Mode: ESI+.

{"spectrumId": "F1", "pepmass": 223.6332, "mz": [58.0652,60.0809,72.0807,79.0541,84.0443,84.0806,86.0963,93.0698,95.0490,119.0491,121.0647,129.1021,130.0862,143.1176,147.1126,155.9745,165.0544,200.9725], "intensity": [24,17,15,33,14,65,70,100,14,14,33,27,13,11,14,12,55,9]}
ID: Unassigned. It comes off at 1.1 min.

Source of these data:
Organism or sample type: Mus musculus
Acquired on: Q Exactive
Extract: 70% methanol
Material: feces
Genotype: heterozygous Baat knockout
Study: BAAT knockout mouse metabolome
MassIVE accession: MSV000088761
